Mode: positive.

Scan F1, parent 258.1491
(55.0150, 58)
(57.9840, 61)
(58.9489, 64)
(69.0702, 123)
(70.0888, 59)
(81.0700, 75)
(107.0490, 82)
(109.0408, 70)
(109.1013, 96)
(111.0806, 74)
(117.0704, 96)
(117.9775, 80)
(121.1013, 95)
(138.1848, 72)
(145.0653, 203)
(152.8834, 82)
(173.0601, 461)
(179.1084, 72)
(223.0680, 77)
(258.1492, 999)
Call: Tentative composition C16H20NO2+. Estimated probability 0.86. It comes off at 4.1 min.
Annotated peaks: m/z 258.1492 C16H20NO2+ (precursor); m/z 173.0601 C11H9O2+ (loss of C5H11N); m/z 145.0653 C10H9O+; m/z 121.1013 C9H13+; m/z 117.0704 C9H9+; m/z 111.0806 C7H11O+; m/z 109.1013 C8H13+; m/z 107.0490 C7H7O+; m/z 81.0700 C6H9+; m/z 69.0702 C5H9+

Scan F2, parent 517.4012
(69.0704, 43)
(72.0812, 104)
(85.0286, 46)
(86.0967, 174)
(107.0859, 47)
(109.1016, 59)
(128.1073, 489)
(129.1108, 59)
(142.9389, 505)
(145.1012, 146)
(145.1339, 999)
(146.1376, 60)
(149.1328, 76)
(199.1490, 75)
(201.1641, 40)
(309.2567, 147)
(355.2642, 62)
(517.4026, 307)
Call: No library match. Formula: undetermined. By mass alone: 149.1328 C11H17+, 145.1339 C7H17N2O+, 145.1012 C11H13+, 128.1073 C7H14NO+, 109.1016 C8H13+, 86.0967 C5H12N+, 72.0812 C4H10N+. It comes off at 4.3 min.

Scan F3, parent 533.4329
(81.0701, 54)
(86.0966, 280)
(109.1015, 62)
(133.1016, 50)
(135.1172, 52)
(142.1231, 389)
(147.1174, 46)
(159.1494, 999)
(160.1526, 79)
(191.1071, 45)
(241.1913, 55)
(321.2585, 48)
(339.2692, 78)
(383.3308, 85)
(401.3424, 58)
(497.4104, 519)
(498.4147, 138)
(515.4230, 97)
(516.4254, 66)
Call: Likely formula C32H56N2O4 ([M+H]+, ion C32H57N2O4+). Estimated probability 0.87. It comes off at 4.4 min.
Annotated peaks: m/z 515.4230 C32H55N2O3+ (loss of H2O); m/z 497.4104 C32H53N2O2+ (loss of 2 H2O); m/z 401.3424 C27H45O2+; m/z 383.3308 C27H43O+; m/z 241.1913 C13H25N2O2+; m/z 191.1071 C12H15O2+; m/z 159.1494 C8H19N2O+; m/z 147.1174 C11H15+; m/z 142.1231 C8H16NO+; m/z 135.1172 C10H15+; m/z 133.1016 C10H13+; m/z 109.1015 C8H13+; m/z 86.0966 C5H12N+; m/z 81.0701 C6H9+
Candidates for C32H56N2O4 [M+H]+, with the chance of each: CCC(=O)NCCCCCNC(=O)CCC(C)C1CCC2C3CCC4CC(O)CCC4(C)C3CC(O)C12C (in silico) (0.18); not listed (0.82)

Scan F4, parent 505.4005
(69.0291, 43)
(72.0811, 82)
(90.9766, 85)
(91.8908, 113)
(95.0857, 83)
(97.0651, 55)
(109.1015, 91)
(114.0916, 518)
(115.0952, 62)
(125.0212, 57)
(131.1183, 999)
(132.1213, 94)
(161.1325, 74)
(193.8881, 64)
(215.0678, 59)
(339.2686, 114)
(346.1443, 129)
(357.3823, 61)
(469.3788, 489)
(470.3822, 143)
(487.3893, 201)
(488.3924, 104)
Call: Likely formula C30H52N2O4 ([M+H]+, ion C30H53N2O4+). Estimated probability 0.87. It comes off at 4.4 min.
Annotated peaks: m/z 487.3893 C30H51N2O3+ (loss of H2O); m/z 469.3788 C30H49N2O2+ (loss of 2 H2O); m/z 161.1325 C12H17+; m/z 131.1183 C6H15N2O+; m/z 114.0916 C6H12NO+; m/z 109.1015 C8H13+; m/z 97.0651 C6H9O+; m/z 95.0857 C7H11+; m/z 72.0811 C4H10N+
Candidates for C30H52N2O4 [M+H]+, with the chance of each: CC(=O)NCCCCNC(=O)CCC(C)C1CCC2C3CCC4CC(O)CCC4(C)C3CC(O)C12C (in silico) (0.17); CC(=O)NCCCCNC(=O)CCC(C)C1CCC2C3CC(O)C4CC(O)CCC4(C)C3CCC12C (in silico) (0.03); not listed (0.80)

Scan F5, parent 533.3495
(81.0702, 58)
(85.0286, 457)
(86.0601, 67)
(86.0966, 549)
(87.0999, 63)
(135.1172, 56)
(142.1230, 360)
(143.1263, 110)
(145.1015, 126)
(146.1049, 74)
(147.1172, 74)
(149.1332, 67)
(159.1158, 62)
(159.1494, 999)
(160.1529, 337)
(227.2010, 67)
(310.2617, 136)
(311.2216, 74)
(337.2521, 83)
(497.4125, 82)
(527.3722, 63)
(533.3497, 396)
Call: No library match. Formula: undetermined. By mass alone: 159.1494 C8H19N2O+, 149.1332 C11H17+, 147.1172 C11H15+, 145.1015 C11H13+, 142.1230 C8H16NO+, 135.1172 C10H15+, 86.0966 C5H12N+, 86.0601 C4H8NO+, 85.0286 C4H5O2+, 81.0702 C6H9+. It comes off at 4.4 min.

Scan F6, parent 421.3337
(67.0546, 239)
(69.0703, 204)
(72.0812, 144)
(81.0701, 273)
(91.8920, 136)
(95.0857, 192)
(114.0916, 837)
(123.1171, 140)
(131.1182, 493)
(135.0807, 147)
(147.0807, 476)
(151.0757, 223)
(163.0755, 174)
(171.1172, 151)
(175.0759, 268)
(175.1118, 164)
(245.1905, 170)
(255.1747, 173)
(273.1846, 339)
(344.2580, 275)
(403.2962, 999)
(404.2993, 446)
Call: Tentative composition C26H45O4+. This scan alone may not settle the call. Some main peaks are unassigned, so the spectrum may be mixed. It comes off at 4.5 min.

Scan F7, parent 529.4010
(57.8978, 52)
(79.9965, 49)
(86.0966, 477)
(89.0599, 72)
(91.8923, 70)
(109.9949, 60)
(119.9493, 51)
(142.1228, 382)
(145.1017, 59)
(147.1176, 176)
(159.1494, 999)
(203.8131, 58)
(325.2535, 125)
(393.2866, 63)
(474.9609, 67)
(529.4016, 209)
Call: Tentative composition C32H53N2O4+. Estimated probability 0.59. It comes off at 4.5 min.
Annotated peaks: m/z 529.4016 C32H53N2O4+ (precursor); m/z 325.2535 C23H33O+; m/z 159.1494 C8H19N2O+; m/z 147.1176 C11H15+; m/z 145.1017 C11H13+; m/z 142.1228 C8H16NO+; m/z 86.0966 C5H12N+

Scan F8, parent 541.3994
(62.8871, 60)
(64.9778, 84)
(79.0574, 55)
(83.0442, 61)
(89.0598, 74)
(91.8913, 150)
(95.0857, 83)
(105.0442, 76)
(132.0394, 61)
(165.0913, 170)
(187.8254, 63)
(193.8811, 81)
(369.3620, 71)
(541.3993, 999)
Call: The ion is C31H54N2NaO4+. This ion alone may not settle the call. It comes off at 4.6 min.

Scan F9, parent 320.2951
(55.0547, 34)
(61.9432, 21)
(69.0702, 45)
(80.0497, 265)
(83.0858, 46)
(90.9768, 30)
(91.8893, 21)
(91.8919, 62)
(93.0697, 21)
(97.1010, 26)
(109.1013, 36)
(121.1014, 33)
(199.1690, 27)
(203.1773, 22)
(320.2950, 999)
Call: Likely formula C21H38NO ([M]+, ion C21H38NO+). Class: Pyridines and derivatives. Estimated probability 0.80. It comes off at 4.6 min.
Annotated peaks: m/z 320.2950 C21H38NO+ (precursor); m/z 121.1014 C9H13+; m/z 109.1013 C8H13+; m/z 97.1010 C7H13+; m/z 93.0697 C7H9+; m/z 83.0858 C6H11+; m/z 80.0497 C5H6N+; m/z 69.0702 C5H9+; m/z 55.0547 C4H7+
Candidates for C21H38NO [M]+, with the chance of each: 16-pyridin-1-ium-1-ylhexadecan-1-ol, OCCCCCCCCCCCCCCCC[n+]1ccccc1 (0.16); not listed (0.84)

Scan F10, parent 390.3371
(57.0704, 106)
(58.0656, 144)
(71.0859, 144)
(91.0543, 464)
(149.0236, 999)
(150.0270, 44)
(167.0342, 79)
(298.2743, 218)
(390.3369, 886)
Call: Likely formula C25H44NO2 ([M]+, ion C25H44NO2+). Class: Benzene and substituted derivatives. Estimated probability 0.92. It comes off at 4.6 min.
Annotated peaks: m/z 390.3369 C25H44NO2+ (precursor); m/z 298.2743 C18H36NO2+ (loss of C7H8); m/z 91.0543 C7H7+; m/z 71.0859 C5H11+; m/z 58.0656 C3H8N+; m/z 57.0704 C4H9+
Candidates for C25H44NO2 [M]+, with the chance of each: C[N+](C)(CCCCCCCCCCCCCCCC(=O)O)Cc1ccccc1 (in silico) (0.17); COC(=O)CCCCCCCCCCCCCC[N+](C)(C)Cc1ccccc1 (in silico) (0.04); not listed (0.79)

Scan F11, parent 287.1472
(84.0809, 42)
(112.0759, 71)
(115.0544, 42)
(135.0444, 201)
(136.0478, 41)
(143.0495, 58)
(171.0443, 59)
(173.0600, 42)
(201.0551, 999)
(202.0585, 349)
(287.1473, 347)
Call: Tentative composition C17H20NO3+. The selected precursor is its M+1 isotope peak. Estimated probability 0.87. It comes off at 4.6 min.

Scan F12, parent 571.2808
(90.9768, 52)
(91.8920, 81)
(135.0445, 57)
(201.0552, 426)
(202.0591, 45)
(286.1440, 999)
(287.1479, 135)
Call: Likely Piperine, O=C(C=CC=Cc1ccc2c(c1)OCO2)N1CCCCC1 (C17H19NO3, [2M+H]+). This ion alone may not settle the call. Estimated probability 0.76. It comes off at 4.7 min.
Annotated peaks: m/z 286.1440 C17H20NO3+; m/z 201.0552 C12H9O3+ (piece *C(=O)C=CC=Cc1ccc2c(c1)OCO2); m/z 135.0445 C8H7O2+

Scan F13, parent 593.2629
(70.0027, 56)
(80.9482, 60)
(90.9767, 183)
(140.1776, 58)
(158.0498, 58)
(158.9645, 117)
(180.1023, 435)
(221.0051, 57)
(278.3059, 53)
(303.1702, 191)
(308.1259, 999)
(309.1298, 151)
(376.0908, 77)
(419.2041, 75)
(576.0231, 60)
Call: Likely Piperine, O=C(C=CC=Cc1ccc2c(c1)OCO2)N1CCCCC1 (C17H19NO3, [2M+Na]+). This ion alone may not settle the call. Estimated probability 0.71. It comes off at 4.7 min.
Annotated peaks: m/z 308.1259 C17H19NNaO3+; m/z 303.1702 C17H23N2O3+; m/z 180.1023 C10H14NO2+

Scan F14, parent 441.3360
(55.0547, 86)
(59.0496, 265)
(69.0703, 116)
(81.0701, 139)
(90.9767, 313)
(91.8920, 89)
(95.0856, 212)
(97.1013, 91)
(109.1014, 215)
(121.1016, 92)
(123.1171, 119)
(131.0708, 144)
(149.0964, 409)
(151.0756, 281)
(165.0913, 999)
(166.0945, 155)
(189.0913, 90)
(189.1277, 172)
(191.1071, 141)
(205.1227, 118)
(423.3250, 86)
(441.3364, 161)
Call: Tentative composition C29H45O3+. Class: Prenol lipids. Estimated probability 0.84. It comes off at 4.7 min.
Annotated peaks: m/z 441.3364 C29H45O3+ (precursor); m/z 423.3250 C29H43O2+ (loss of H2O); m/z 205.1227 C13H17O2+; m/z 191.1071 C12H15O2+; m/z 189.1277 C13H17O+; m/z 189.0913 C12H13O2+; m/z 165.0913 C10H13O2+; m/z 151.0756 C9H11O2+; m/z 149.0964 C10H13O+; m/z 131.0708 C6H11O3+; m/z 123.1171 C9H15+; m/z 121.1016 C9H13+; m/z 109.1014 C8H13+; m/z 97.1013 C7H13+; m/z 95.0856 C7H11+; m/z 81.0701 C6H9+; m/z 69.0703 C5H9+; m/z 59.0496 C3H7O+; m/z 55.0547 C4H7+
Candidates for C29H44O3 [M+H]+, with the chance of each: Vatiquinone, CC(C)=CCCC(C)=CCCC(C)=CCCC(C)(O)CCC1=C(C)C(=O)C(C)=C(C)C1=O (0.13); 13'-hydroxy-alpha-tocotrienol, CC(=CCCC(C)=CCCC(C)=CCCC1(C)CCc2c(C)c(O)c(C)c(C)c2O1)CO (0.05); not listed (0.82)

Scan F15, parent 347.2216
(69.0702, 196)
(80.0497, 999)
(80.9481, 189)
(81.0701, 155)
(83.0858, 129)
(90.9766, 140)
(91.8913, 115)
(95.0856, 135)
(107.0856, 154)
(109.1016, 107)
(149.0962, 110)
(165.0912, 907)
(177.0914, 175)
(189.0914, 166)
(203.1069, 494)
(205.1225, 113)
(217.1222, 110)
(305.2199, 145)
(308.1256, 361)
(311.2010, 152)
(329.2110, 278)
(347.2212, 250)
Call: The ion is C21H31O4+. Estimated probability 0.98. It comes off at 4.8 min.
Annotated peaks: m/z 347.2212 C21H31O4+ (precursor); m/z 329.2110 C21H29O3+ (loss of H2O); m/z 311.2010 C21H27O2+ (loss of 2 H2O); m/z 217.1222 C14H17O2+; m/z 205.1225 C13H17O2+; m/z 203.1069 C13H15O2+; m/z 189.0914 C12H13O2+; m/z 177.0914 C11H13O2+; m/z 165.0912 C10H13O2+; m/z 149.0962 C10H13O+; m/z 109.1016 C8H13+; m/z 107.0856 C8H11+; m/z 95.0856 C7H11+; m/z 83.0858 C6H11+; m/z 81.0701 C6H9+; m/z 69.0702 C5H9+
Candidates for C21H30O4 [M+H]+, with the chance of each: CCOC(=O)C(C)=CCCC1(C)CCc2c(C)c(O)c(C)c(C)c2O1 (0.22); 7'-carboxy-alpha-tocotrienol, CC(=CCCC1(C)CCc2c(C)c(O)c(C)c(C)c2O1)CCC(=O)O (0.21); CC(=O)Oc1c(C)c(C)c2c(c1C)CCC(C)(CCC1OC1(C)C)O2 (0.03); not listed (0.54)

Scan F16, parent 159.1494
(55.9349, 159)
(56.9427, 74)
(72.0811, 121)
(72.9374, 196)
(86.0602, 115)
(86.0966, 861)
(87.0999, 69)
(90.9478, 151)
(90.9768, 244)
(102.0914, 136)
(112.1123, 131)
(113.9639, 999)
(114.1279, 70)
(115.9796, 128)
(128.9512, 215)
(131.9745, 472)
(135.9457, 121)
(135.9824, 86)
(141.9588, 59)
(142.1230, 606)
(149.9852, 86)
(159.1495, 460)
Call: Likely C3:0 Cadaverine, CCC(=O)NCCCCCN (C8H18N2O, [M+H]+). It comes off at 4.9 min.

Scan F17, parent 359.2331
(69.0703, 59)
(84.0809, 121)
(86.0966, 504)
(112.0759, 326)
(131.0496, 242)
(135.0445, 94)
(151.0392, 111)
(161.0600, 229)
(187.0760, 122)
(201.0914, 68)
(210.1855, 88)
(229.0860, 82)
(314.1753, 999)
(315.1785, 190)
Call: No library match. Formula candidates: C21H31N2O3+ (89% of fragment height). Top candidate: [M+H]+ of C21H30N2O3. If C21H31N2O3+: peaks explained: 314.1753 C19H24NO3+, 229.0860 C14H13O3+, 210.1855 C13H24NO+, 201.0914 C13H13O2+, 187.0760 C12H11O2+, 161.0600 C10H9O2+, 151.0392 C8H7O3+, 135.0445 C8H7O2+, 131.0496 C9H7O+, 112.0759 C6H10NO+, 86.0966 C5H12N+, 84.0809 C5H10N+, 69.0703 C5H9+. Precursor loses C2H7N to 314.1753. It comes off at 5.0 min.

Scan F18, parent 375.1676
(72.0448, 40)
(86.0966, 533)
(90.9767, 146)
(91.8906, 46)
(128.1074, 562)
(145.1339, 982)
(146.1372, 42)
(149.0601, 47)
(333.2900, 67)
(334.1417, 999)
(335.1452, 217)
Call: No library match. Formula: undetermined. By mass alone: 145.1339 C7H17N2O+, 128.1074 C7H14NO+, 86.0966 C5H12N+. It comes off at 5.0 min.

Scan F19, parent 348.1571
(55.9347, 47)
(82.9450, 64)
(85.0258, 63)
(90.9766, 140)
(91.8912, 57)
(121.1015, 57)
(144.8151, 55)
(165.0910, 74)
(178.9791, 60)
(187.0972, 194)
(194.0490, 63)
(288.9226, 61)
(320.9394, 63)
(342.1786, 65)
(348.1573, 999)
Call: The ion is C20H23NNaO3+. This ion alone may not settle the call. It comes off at 5.1 min.

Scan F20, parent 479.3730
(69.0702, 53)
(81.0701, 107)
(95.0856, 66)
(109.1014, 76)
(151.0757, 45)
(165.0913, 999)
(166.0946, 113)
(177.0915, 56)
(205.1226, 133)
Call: Tentatively Cc1c(C)c2c(c(C)c1O)CCC(C)(CCCC(C)CCCC(C)(O)CCC(O)C(C)(C)O)O2 or a related isomer (C29H50O5, [M+H]+). Estimated probability 0.51. It comes off at 5.1 min.
Annotated peaks: m/z 205.1226 C13H17O2+; m/z 177.0915 C11H13O2+; m/z 165.0913 C10H13O2+; m/z 151.0757 C9H11O2+; m/z 109.1014 C8H13+; m/z 95.0856 C7H11+; m/z 81.0701 C6H9+; m/z 69.0702 C5H9+
Candidates for C29H50O5 [M+H]+, with the chance of each: Cc1c(C)c2c(c(C)c1O)CCC(C)(CCCC(C)CCCC(C)(O)CCC(O)C(C)(C)O)O2 (0.11); CCC(O)C(O)CCC(C)(O)CCCC(C)CCCC1(C)CCc2c(C)c(O)c(C)c(C)c2O1 (0.06); Cc1c(C)c2c(c(C)c1O)CCC(C)(CCCC(CO)CCCC(CO)CCCC(C)CO)O2 (0.04); not listed (0.79)

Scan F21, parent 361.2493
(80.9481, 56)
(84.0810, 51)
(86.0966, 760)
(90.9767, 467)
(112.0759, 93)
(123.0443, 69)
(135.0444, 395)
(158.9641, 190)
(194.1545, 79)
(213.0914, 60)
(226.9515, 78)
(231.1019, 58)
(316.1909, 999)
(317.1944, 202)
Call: [M+NH4]+ of C21H29NO3; best candidate, uncertain: Piperolein B, O=C(CCCCCCC=Cc1ccc2c(c1)OCO2)N1CCCCC1. Estimated probability 0.65. It comes off at 5.1 min.
Annotated peaks: m/z 316.1909 C19H26NO3+ (loss of C2H7N); m/z 231.1019 C14H15O3+; m/z 194.1545 C12H20NO+; m/z 135.0444 C8H7O2+; m/z 123.0443 C7H7O2+; m/z 112.0759 C6H10NO+; m/z 86.0966 C5H12N+; m/z 84.0810 C5H10N+

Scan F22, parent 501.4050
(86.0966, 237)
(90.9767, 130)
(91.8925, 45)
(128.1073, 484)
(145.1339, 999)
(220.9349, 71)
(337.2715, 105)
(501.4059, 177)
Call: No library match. Formula candidates: C31H53N2O3+ (50% of fragment height). By mass alone: 145.1339 C7H17N2O+, 128.1073 C7H14NO+, 86.0966 C5H12N+. It comes off at 5.2 min.

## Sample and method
Organism or sample type: Homo sapiens
Mass spectrometer: Q Exactive
Study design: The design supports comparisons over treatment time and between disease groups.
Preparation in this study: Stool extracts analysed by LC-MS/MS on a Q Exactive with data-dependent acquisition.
Sample: time: week 14; material: feces; clinical group: Crohn's disease
Data set: Untargeted Metabolomics Samples UCSD
Repository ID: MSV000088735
